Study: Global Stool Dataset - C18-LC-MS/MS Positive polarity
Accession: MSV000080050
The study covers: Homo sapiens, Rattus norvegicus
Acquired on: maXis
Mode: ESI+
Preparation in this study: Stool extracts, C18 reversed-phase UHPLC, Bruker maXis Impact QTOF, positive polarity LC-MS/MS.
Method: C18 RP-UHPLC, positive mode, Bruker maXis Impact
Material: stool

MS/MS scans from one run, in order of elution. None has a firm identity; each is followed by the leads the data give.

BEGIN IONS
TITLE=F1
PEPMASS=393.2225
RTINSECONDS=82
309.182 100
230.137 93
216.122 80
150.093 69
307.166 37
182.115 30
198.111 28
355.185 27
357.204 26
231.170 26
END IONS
C17H33N2O8+; most likely C17H32N2O8 as [M+H]+. No structure assigned. A better scan would help confirm this. (p = 0.90).
Peak formulas, by exact mass: m/z 182.115 C10H16NO2+ | m/z 198.111 C10H16NO3+ | m/z 216.122 C10H18NO4+ | m/z 230.137 C11H20NO4+ | m/z 231.170 C11H23N2O3+ | m/z 307.166 C16H23N2O4+ loss of CH10O4 | m/z 309.182 C16H25N2O4+ loss of CH8O4 | m/z 357.204 C17H29N2O6+ loss of 2 H2O

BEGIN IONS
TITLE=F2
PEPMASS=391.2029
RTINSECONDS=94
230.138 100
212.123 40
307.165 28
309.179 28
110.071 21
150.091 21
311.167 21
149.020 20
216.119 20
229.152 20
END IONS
C17H31N2O8+; most likely C17H30N2O8 as [M+H]+. No structure assigned. A better scan would help confirm this. (p = 0.70).
Possible structures for C17H30N2O8 [M+H]+ (probability): CC(C)CC(NCC(=O)C(O)C(O)C(O)CO)C(=O)N1CCCC1C(=O)O (in silico) (13%) | not listed (87%)
Peak formulas, by exact mass: m/z 149.020 C3H5N2O5+ | m/z 150.091 C9H12NO+ | m/z 229.152 C11H21N2O3+ | m/z 230.138 C11H20NO4+ | m/z 307.165 C16H23N2O4+ loss of CH8O4 | m/z 309.179 C16H25N2O4+ loss of CH6O4 | m/z 311.167 C13H27O8+ loss of C4H4N2

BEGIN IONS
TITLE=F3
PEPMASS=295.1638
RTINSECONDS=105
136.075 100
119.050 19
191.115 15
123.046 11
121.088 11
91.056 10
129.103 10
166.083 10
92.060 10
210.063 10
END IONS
[M+H]+ of C15H22N2O4; a weak lead is H-Tyr-Leu-OH, CC(C)CC(NC(=O)C(N)Cc1ccc(O)cc1)C(=O)O or something close to it. Likely class: Carboxylic acids and derivatives. (p = 0.61).
Peak formulas, by exact mass: m/z 91.056 C7H7+ | m/z 119.050 C8H7O+ | m/z 129.103 C6H13N2O+ | m/z 136.075 C8H10NO+

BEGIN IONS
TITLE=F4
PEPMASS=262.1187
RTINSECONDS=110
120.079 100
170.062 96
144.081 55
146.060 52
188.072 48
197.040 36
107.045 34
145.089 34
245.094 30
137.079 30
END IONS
[M+H]+ of C13H15N3O3; a weak lead is Glycyl-tryptophan, NCC(=O)NC(Cc1c[nH]c2ccccc12)C(=O)O or something close to it. A better scan would help confirm this. (p = 0.57).
Possible structures for C13H15N3O3 [M+H]+ (probability): Glycyl-tryptophan, NCC(=O)NC(Cc1c[nH]c2ccccc12)C(=O)O (57%) | not listed (43%)
Peak formulas, by exact mass: m/z 107.045 C2H7N2O3+ | m/z 120.079 C8H10N+ | m/z 144.081 C10H10N+ | m/z 146.060 C9H8NO+ | m/z 188.072 C11H10NO2+ loss of C2H6N2O

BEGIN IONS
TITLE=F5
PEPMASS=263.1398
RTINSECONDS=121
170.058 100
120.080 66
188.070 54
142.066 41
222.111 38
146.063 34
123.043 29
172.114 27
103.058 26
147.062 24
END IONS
Ion formula probably C14H19N2O3+. (p = 0.55).
Peak formulas, by exact mass: m/z 120.080 C8H10N+ | m/z 123.043 C7H7O2+ | m/z 142.066 C10H8N+ | m/z 170.058 C11H8NO+ loss of C3H11NO2 | m/z 188.070 C11H10NO2+ loss of C3H9NO | m/z 222.111 C12H16NO3+ loss of C2H3N

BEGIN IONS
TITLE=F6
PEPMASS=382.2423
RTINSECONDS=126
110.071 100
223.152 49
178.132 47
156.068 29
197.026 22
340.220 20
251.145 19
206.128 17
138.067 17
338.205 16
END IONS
Ion formula probably C18H32N5O4+. A better scan would help confirm this. (p = 0.71).
Possible structures for C18H31N5O4 [M+H]+ (probability): CC(C)CC(NC(=O)C(CC(C)C)NC(=O)C(N)Cc1cnc[nH]1)C(=O)O (10%) | CCC(C)C(NC(=O)C(CC(C)C)NC(=O)C(N)Cc1cnc[nH]1)C(=O)O (5%) | CCC(C)C(NC(=O)C(NC(=O)C(N)Cc1cnc[nH]1)C(C)CC)C(=O)O (5%) | CCC(C)C(NC(=O)C(N)Cc1cnc[nH]1)C(=O)NC(CC(C)C)C(=O)O (4%) | not listed (76%)
Peak formulas, by exact mass: m/z 110.071 C5H8N3+ | m/z 178.132 C10H16N3+ | m/z 206.128 C11H16N3O+ | m/z 338.205 C17H28N3O4+ loss of CH4N2 | m/z 340.220 C17H30N3O4+ loss of CH2N2

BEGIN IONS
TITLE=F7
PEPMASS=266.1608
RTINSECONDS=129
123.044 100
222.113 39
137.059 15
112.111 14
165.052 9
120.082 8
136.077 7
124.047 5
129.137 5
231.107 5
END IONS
Fragments with one fitting formula: 112.111 C7H14N+. No confident formula. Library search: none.

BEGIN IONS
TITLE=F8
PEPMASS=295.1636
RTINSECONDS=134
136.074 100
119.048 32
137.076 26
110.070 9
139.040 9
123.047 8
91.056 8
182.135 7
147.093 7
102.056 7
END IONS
C15H23N2O4+; most likely C15H22N2O4 as [M+H]+. No structure assigned. (p = 0.85).
Peak formulas, by exact mass: m/z 102.056 C4H8NO2+ | m/z 119.048 C8H7O+ | m/z 136.074 C8H10NO+ | m/z 139.040 C7H7O3+

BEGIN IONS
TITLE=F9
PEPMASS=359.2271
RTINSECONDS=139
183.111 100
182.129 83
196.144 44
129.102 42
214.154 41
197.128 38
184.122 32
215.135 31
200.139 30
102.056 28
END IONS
Ion formula probably C16H31N4O5+. The call may need more than this one scan. (p = 0.59).
Peak formulas, by exact mass: m/z 102.056 C4H8NO2+ | m/z 129.102 C6H13N2O+ | m/z 182.129 C9H16N3O+ | m/z 183.111 C9H15N2O2+ | m/z 196.144 C10H18N3O+ | m/z 197.128 C10H17N2O2+ | m/z 200.139 C9H18N3O2+ | m/z 214.154 C10H20N3O2+

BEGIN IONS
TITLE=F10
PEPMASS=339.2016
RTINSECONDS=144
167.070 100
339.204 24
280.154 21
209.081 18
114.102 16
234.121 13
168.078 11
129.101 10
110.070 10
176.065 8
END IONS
Ion formula probably C16H27N4O4+. The call may need more than this one scan. (p = 0.58).
Peak formulas, by exact mass: m/z 110.070 C5H8N3+ | m/z 114.102 C5H12N3+ | m/z 129.101 C6H13N2O+ | m/z 167.070 C9H11O3+ | m/z 176.065 C5H10N3O4+ | m/z 209.081 C11H13O4+ | m/z 234.121 C12H16N3O2+ | m/z 280.154 C15H22NO4+ loss of CH5N3 | m/z 339.204 C16H27N4O4+ (precursor)

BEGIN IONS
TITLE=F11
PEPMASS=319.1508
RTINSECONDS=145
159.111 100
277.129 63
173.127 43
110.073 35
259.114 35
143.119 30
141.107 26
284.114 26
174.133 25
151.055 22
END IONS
Ion formula probably C14H19N6O3+. A better scan would help confirm this. (p = 0.72).
Peak formulas, by exact mass: m/z 143.119 C7H15N2O+ | m/z 277.129 C13H17N4O3+ loss of CH2N2 | m/z 284.114 C14H14N5O2+ loss of H2O + NH3

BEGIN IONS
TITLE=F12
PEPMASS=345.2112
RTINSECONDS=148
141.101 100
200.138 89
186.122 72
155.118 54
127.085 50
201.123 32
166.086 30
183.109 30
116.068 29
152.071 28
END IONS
C15H29N4O5+; most likely C15H28N4O5 as [M+H]+. No structure assigned. A better scan would help confirm this. (p = 0.92).
Possible structures for C15H28N4O5 [M+H]+ (probability): Asn-Val-Leu, CC(C)CC(NC(=O)C(NC(=O)C(N)CC(N)=O)C(C)C)C(=O)O (17%) | Asn-Val-Ile, CCC(C)C(NC(=O)C(NC(=O)C(N)CC(N)=O)C(C)C)C(=O)O (5%) | not listed (78%)
Peak formulas, by exact mass: m/z 127.085 C6H11N2O+ | m/z 141.101 C7H13N2O+ | m/z 152.071 C8H10NO2+ | m/z 155.118 C8H15N2O+ | m/z 166.086 C9H12NO2+ | m/z 183.109 C4H15N4O4+ | m/z 186.122 C8H16N3O2+ | m/z 200.138 C9H18N3O2+ | m/z 201.123 C9H17N2O3+

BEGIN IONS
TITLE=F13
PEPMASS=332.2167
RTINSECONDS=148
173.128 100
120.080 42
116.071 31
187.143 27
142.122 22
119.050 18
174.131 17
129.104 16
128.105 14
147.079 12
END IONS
C15H30N3O5+; most likely C15H29N3O5 as [M+H]+. No structure assigned. A better scan would help confirm this. (p = 0.88).
Possible structures for C15H29N3O5 [M+H]+ (probability): Thr-Val-Ile, CCC(C)C(NC(=O)C(NC(=O)C(N)C(C)O)C(C)C)C(=O)O (15%) | Thr-Val-Leu, CC(C)CC(NC(=O)C(NC(=O)C(N)C(C)O)C(C)C)C(=O)O (14%) | not listed (71%)
Peak formulas, by exact mass: m/z 116.071 C5H10NO2+ | m/z 119.050 C8H7O+ | m/z 120.080 C8H10N+ | m/z 142.122 C8H16NO+ | m/z 147.079 C10H11O+ | m/z 173.128 C8H17N2O2+ | m/z 187.143 C9H19N2O2+

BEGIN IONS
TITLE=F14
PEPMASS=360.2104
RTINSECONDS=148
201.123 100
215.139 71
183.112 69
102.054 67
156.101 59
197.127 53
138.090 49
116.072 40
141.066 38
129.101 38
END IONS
Ion formula probably C16H30N3O6+. A better scan would help confirm this. (p = 0.73).
Possible structures for C16H29N3O6 [M+H]+ (probability): Leu-Glu-Val, CC(C)CC(N)C(=O)NC(CCC(=O)O)C(=O)NC(C(=O)O)C(C)C (9%) | Val-Glu-Ile, CCC(C)C(NC(=O)C(CCC(=O)O)NC(=O)C(N)C(C)C)C(=O)O (5%) | Glu-Val-Leu, CC(C)CC(NC(=O)C(NC(=O)C(N)CCC(=O)O)C(C)C)C(=O)O (5%) | Ile-Glu-Val, CCC(C)C(N)C(=O)NC(CCC(=O)O)C(=O)NC(C(=O)O)C(C)C (4%) | not listed (77%)
Peak formulas, by exact mass: m/z 102.054 C4H8NO2+ | m/z 129.101 C6H13N2O+ | m/z 138.090 C8H12NO+ | m/z 141.066 C6H9N2O2+ | m/z 156.101 C8H14NO2+ | m/z 183.112 C9H15N2O2+ | m/z 197.127 C10H17N2O2+ | m/z 201.123 C9H17N2O3+ | m/z 215.139 C10H19N2O3+

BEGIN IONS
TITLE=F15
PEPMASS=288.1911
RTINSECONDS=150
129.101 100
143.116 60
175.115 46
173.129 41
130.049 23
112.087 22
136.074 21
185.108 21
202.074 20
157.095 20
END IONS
C13H26N3O4+; most likely C13H25N3O4 as [M+H]+. No structure assigned. A better scan would help confirm this. (p = 0.74).
Peak formulas, by exact mass: m/z 112.087 C5H10N3+ | m/z 129.101 C6H13N2O+ | m/z 130.049 C5H8NO3+ | m/z 136.074 C8H10NO+ | m/z 143.116 C7H15N2O+ | m/z 173.129 C8H17N2O2+ | m/z 185.108 C12H13N2+
